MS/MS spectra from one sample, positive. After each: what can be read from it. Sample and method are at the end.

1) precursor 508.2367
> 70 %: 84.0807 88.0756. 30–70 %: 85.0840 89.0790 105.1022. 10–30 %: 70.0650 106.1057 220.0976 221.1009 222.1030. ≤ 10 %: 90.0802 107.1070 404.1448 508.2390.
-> Small ions: 105.1022 C4H13N2O+, 88.0756 C4H10NO+, 84.0807 C5H10N+, 70.0650 C4H8N+. Commonly read as 84.0807 (lysine or pipecolate immonium), 70.0650 (proline immonium), though other structures fit. Formula: undetermined. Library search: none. RT = 239 s

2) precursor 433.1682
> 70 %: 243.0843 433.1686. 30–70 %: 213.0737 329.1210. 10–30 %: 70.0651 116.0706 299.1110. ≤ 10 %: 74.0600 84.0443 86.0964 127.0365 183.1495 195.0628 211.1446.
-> Small ions: 116.0706 C5H10NO2+, 86.0964 C5H12N+, 74.0600 C3H8NO+, 70.0651 C4H8N+. Commonly read as 70.0651 (proline immonium), though other structures fit. Formula: undetermined. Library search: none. RT = 239 s

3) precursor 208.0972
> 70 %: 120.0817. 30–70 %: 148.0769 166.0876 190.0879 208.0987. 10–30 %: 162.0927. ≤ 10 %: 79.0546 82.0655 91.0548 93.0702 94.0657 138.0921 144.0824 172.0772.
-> Ion formula probably C11H14NO3+. This spectrum alone may not be enough to confirm it. RT = 237 s

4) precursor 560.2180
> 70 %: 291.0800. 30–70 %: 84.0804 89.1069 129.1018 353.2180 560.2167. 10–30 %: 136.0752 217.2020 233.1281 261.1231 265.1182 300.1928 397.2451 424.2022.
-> Small ions: 89.1069 C4H13N2+, 84.0804 C5H10N+. Commonly read as 84.0804 (lysine or pipecolate immonium), though other structures fit. Formula: undetermined. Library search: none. RT = 237 s

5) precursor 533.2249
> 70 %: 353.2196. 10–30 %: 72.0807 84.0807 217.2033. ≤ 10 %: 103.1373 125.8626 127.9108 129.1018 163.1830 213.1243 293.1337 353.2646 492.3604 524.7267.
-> Ion formula probably C25H33N4O9+. This ion alone may not settle the call. RT = 235 s

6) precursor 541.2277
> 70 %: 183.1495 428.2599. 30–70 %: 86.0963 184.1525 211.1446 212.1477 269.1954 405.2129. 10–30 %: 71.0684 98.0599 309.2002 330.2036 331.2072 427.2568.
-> Small ions: 98.0599 C5H8NO+, 86.0963 C5H12N+. Commonly read as 86.0963 (leucine or isoleucine immonium), though other structures fit. Formula: undetermined. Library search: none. RT = 242 s

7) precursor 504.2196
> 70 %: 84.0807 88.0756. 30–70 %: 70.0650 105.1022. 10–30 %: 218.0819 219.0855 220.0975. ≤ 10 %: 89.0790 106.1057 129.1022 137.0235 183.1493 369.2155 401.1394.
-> Small ions: 105.1022 C4H13N2O+, 88.0756 C4H10NO+, 84.0807 C5H10N+, 70.0650 C4H8N+. Commonly read as 84.0807 (lysine or pipecolate immonium), 70.0650 (proline immonium), though other structures fit. Candidate ion formulas, none certain: C21H34N3O11+ 0.25. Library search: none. RT = 238 s

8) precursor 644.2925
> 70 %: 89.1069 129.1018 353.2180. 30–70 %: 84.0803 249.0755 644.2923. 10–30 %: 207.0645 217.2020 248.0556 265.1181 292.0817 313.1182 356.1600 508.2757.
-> Small ions: 89.1069 C4H13N2+, 84.0803 C5H10N+. Commonly read as 84.0803 (lysine or pipecolate immonium), though other structures fit. Formula: undetermined. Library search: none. RT = 241 s

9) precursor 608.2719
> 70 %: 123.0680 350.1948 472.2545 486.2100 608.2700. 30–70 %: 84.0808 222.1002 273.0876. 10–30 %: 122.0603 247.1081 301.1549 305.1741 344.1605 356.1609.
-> Ion formula probably C29H39N5NaO8+. This ion alone may not settle the call. RT = 241 s.
Annotated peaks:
- 84.0808 C5H10N+
- 122.0603 C7H8NO+
- 123.0680 C7H9NO+•
- 222.1002 C12H13N3Na+
- 608.2700 C29H39N5NaO8+ (precursor)

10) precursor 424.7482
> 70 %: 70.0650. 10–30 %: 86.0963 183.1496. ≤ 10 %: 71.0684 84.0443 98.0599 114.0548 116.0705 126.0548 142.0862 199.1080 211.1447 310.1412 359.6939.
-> Small ions: 116.0705 C5H10NO2+, 114.0548 C5H8NO2+, 98.0599 C5H8NO+, 86.0963 C5H12N+, 70.0650 C4H8N+. Commonly read as 86.0963 (leucine or isoleucine immonium), 70.0650 (proline immonium), though other structures fit. Formula: undetermined. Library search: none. RT = 242 s

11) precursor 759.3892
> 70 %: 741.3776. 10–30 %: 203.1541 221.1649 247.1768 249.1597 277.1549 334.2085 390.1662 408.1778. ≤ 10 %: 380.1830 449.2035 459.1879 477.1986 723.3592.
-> Losses from the precursor: H2O to 741.3776. Candidate ion formulas, none certain: C40H59N2O10S+ 0.09. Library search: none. RT = 233 s

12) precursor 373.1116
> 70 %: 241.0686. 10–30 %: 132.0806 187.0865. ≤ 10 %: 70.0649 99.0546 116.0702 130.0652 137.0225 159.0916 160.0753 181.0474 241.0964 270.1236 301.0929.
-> Losses from the precursor: C5H8O4 to 241.0686. Small ions: 132.0806 C9H10N+, 130.0652 C9H8N+, 116.0702 C5H10NO2+, 99.0546 C4H7N2O+. Formula: undetermined. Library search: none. RT = 225 s

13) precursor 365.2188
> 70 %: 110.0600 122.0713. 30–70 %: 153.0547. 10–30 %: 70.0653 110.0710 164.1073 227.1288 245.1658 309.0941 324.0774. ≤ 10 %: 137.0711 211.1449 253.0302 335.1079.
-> Small ions: 164.1073 C10H14NO+, 153.0547 C8H9O3+, 137.0711 C7H9N2O+, 122.0713 C6H8N3+, 110.0710 C5H8N3+, 110.0600 C6H8NO+, 70.0653 C4H8N+. Commonly read as 110.0710 (histidine immonium), though other structures fit. Candidate ion formulas, none certain: C18H29N4O4+ 0.18. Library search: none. RT = 227 s

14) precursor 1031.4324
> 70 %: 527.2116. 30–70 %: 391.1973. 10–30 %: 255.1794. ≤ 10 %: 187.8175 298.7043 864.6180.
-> Ion formula C48H64N8NaO16+; adduct and structure open. This ion alone may not settle the call. Much of the strong signal is not assigned to this ion. RT = 241 s

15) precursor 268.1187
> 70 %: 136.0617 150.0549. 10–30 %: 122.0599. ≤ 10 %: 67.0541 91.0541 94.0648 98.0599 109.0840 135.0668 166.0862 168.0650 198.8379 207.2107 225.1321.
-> C13H18NO5+; most likely C13H17NO5 as [M+H]+. No structure assigned. A better scan would help confirm this. RT = 231 s.
Annotated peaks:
- 67.0541 C5H7+
- 94.0648 C6H8N+ loss of C7H10O5
- 122.0599 C7H8NO+ loss of C6H10O4
- 150.0549 C8H8NO2+ loss of C5H10O3
- 166.0862 C9H12NO2+ loss of C4H6O3
- 168.0650 C8H10NO3+ loss of C5H8O2

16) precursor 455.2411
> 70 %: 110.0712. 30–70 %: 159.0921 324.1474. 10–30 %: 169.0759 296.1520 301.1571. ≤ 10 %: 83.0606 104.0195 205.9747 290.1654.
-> C23H31N6O4+; most likely C23H30N6O4 as [M+H]+. No structure assigned. RT = 224 s.
Annotated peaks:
- 83.0606 C4H7N2+
- 110.0712 C5H8N3+
- 159.0921 C10H11N2+
- 169.0759 C11H9N2+
- 290.1654 C19H20N3+ loss of C4H11N3O4
- 296.1520 C18H20N2O2+•
- 301.1571 C20H19N3+•
- 324.1474 C19H20N2O3+•
Ranked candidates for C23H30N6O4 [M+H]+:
- CCC(C)C(NC(=O)C(Cc1c[nH]c2ccccc12)NC(=O)C(N)Cc1cnc[nH]1)C(=O)O: 0.11
- CC(C)CC(NC(=O)C(Cc1c[nH]c2ccccc12)NC(=O)C(N)Cc1cnc[nH]1)C(=O)O: 0.07
- something else: 0.82

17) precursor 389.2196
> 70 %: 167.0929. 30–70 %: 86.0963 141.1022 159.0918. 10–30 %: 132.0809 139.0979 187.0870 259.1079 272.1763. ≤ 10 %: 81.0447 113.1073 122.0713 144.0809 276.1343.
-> [M+H]+ of C20H28N4O4; a weak lead is CCC(C)C(N)C(=O)NC(Cc1c[nH]c2ccccc12)C(=O)NC(C)C(=O)O or something close to it. RT = 225 s.
Annotated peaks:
- 81.0447 C4H5N2+
- 86.0963 C5H12N+
- 113.1073 C6H13N2+
- 122.0713 C6H8N3+
- 132.0809 C9H10N+
- 139.0979 C6H11N4+
- 141.1022 C7H13N2O+
- 144.0809 C10H10N+
- 159.0918 C10H11N2+
- 167.0929 C7H11N4O+
- 187.0870 C11H11N2O+
- 259.1079 C14H15N2O3+ loss of C6H14N2O
- 272.1763 C16H22N3O+ loss of C4H7NO3
- 276.1343 C14H18N3O3+ loss of C6H11NO
Ranked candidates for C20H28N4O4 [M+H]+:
- CCC(C)C(N)C(=O)NC(Cc1c[nH]c2ccccc12)C(=O)NC(C)C(=O)O: 0.16
- something else: 0.84

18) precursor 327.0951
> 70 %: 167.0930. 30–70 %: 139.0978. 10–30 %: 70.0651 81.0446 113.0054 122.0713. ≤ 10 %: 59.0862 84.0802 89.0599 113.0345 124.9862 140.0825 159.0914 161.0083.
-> Ion formula probably C13H19N4O2S2+. RT = 234 s.
Annotated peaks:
- 59.0862 C4H11+
- 70.0651 C4H8N+
- 81.0446 C4H5N2+
- 84.0802 C5H10N+
- 113.0054 C5H5OS+
- 113.0345 C4H5N2O2+
- 122.0713 C6H8N3+
- 139.0978 C6H11N4+ loss of C7H8O2S2
- 140.0825 C6H10N3O+ loss of C7H9NOS2
- 159.0914 C10H11N2+ loss of C3H8N2O2S2
- 167.0930 C7H11N4O+ loss of C6H8OS2
Ranked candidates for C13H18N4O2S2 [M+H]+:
- C=CSSC(=CN(C=O)Cc1cnc(C)[nH]c1=N)CCO: 0.41
- something else: 0.59

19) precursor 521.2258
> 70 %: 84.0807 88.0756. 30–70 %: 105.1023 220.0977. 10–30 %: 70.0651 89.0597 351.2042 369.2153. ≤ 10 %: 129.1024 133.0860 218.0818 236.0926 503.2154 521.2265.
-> Small ions: 133.0860 C6H13O3+, 129.1024 C6H13N2O+, 105.1023 C4H13N2O+, 89.0597 C4H9O2+, 88.0756 C4H10NO+, 84.0807 C5H10N+, 70.0651 C4H8N+. Commonly read as 84.0807 (lysine or pipecolate immonium), 70.0651 (proline immonium), though other structures fit. Candidate ion formulas, none certain: C24H33N4O9+ 0.15. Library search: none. RT = 238 s

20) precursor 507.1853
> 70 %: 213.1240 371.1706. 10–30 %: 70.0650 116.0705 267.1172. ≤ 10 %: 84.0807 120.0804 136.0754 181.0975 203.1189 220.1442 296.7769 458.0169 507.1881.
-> Small ions: 120.0804 C8H10N+, 116.0705 C5H10NO2+, 70.0650 C4H8N+. Commonly read as 70.0650 (proline immonium), though other structures fit. Formula: undetermined. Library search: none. RT = 223 s

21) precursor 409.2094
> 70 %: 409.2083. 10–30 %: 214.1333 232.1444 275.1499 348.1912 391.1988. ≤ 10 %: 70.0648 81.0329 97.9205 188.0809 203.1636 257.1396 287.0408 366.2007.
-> Ion formula probably C19H29N4O6+. RT = 237 s.
Annotated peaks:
- 70.0648 C4H8N+
- 81.0329 C5H5O+
- 188.0809 C10H10N3O+
- 203.1636 C11H23O3+
- 214.1333 C13H16N3+ loss of C6H13NO6
- 232.1444 C13H18N3O+ loss of C6H11NO5
- 257.1396 C14H17N4O+ loss of C5H12O5
- 348.1912 C18H26N3O4+ loss of CH3NO2
- 366.2007 C18H28N3O5+ loss of HNCO
- 391.1988 C19H27N4O5+ loss of H2O
- 409.2083 C19H29N4O6+ (precursor)

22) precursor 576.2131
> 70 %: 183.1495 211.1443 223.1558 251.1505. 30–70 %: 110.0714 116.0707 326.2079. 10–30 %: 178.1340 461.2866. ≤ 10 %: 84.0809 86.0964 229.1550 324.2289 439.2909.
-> Small ions: 116.0707 C5H10NO2+, 110.0714 C5H8N3+, 86.0964 C5H12N+, 84.0809 C5H10N+. Commonly read as 110.0714 (histidine immonium), though other structures fit. Candidate ion formulas, none certain: C26H34N5O8S+ 0.09. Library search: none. RT = 224 s

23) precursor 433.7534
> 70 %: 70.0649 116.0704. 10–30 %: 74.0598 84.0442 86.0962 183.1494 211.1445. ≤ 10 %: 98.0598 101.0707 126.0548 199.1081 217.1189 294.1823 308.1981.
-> Small ions: 116.0704 C5H10NO2+, 101.0707 C4H9N2O+, 98.0598 C5H8NO+, 86.0962 C5H12N+, 84.0442 C4H6NO+, 74.0598 C3H8NO+, 70.0649 C4H8N+. Commonly read as 86.0962 (leucine or isoleucine immonium), 70.0649 (proline immonium), though other structures fit. Formula: undetermined. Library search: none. RT = 241 s

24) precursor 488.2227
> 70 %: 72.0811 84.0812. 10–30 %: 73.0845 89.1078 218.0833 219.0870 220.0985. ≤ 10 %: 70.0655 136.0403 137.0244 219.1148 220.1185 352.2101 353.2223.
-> C24H31N4O7+; most likely C24H30N4O7 as [M+H]+. No structure assigned. The selected precursor is its M+1 isotope peak. RT = 244 s

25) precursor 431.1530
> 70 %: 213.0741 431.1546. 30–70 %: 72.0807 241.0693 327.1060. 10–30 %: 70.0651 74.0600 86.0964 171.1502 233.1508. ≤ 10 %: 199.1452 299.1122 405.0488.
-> Small ions: 86.0964 C5H12N+, 74.0600 C3H8NO+, 72.0807 C4H10N+, 70.0651 C4H8N+. Commonly read as 70.0651 (proline immonium), though other structures fit. Formula: undetermined. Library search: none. RT = 232 s

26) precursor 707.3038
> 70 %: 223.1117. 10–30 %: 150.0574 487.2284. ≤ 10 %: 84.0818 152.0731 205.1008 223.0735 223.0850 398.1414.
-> Formula: undetermined. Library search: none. RT = 219 s

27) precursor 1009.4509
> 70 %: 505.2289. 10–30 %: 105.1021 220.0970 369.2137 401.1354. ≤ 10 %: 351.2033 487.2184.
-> Ion formula probably C48H65N8O16+. This ion alone may not settle the call. RT = 240 s.
Annotated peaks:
- 105.1021 C4H13N2O+
- 220.0970 C12H14NO3+

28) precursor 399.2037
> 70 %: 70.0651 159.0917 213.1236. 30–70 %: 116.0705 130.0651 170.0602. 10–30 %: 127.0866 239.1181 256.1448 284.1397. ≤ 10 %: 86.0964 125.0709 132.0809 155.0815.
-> Likely NC(Cc1c[nH]c2ccccc12)C(=O)N1CCCC1C(=O)N1CCCC1C(=O)O or a close isomer (C21H26N4O4, [M+H]+). Class: Polypeptides. RT = 244 s.
Annotated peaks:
- 70.0651 C4H8N+
- 86.0964 C5H12N+
- 116.0705 C5H10NO2+
- 125.0709 C6H9N2O+
- 127.0866 C6H11N2O+
- 130.0651 C9H8N+
- 132.0809 C9H10N+
- 155.0815 C7H11N2O2+
- 159.0917 C10H11N2+
- 170.0602 C11H8NO+
- 213.1236 C10H17N2O3+ loss of C11H10N2O
- 239.1181 C15H15N2O+ loss of C6H12N2O3
- 256.1448 C15H18N3O+ loss of C6H9NO3
- 284.1397 C16H18N3O2+ loss of C5H9NO2
Ranked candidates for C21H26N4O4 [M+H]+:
- NC(Cc1c[nH]c2ccccc12)C(=O)N1CCCC1C(=O)N1CCCC1C(=O)O: 0.75
- something else: 0.25

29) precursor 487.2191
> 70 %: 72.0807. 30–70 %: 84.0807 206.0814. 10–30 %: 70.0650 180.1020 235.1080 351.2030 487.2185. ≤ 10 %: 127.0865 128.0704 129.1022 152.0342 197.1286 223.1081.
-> C24H31N4O7+; most likely C24H30N4O7 as [M+H]+. No structure assigned. RT = 223 s.
Annotated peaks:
- 70.0650 C4H8N+
- 72.0807 C4H10N+
- 84.0807 C5H10N+
- 128.0704 C6H10NO2+
- 129.1022 C6H13N2O+
- 180.1020 C10H14NO2+
- 197.1286 C10H17N2O2+
- 206.0814 C11H12NO3+
- 223.1081 C11H15N2O3+
- 235.1080 C12H15N2O3+
- 351.2030 C17H27N4O4+ loss of C7H4O3
- 487.2185 C24H31N4O7+ (precursor)

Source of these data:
Organism: Burkholderia
Instrument: Orbitrap ID-X
Preparation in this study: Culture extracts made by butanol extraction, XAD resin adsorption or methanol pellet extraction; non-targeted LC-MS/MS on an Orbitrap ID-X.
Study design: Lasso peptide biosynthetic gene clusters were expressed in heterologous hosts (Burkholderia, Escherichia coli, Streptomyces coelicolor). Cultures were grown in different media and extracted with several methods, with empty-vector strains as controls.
Method: Orbitrap ID-X LC-MS/MS
Extract: butanol
Medium: M9
Dataset: Non-targeted LC-MS/MS of culture extract of heterologous lasso peptide production strains
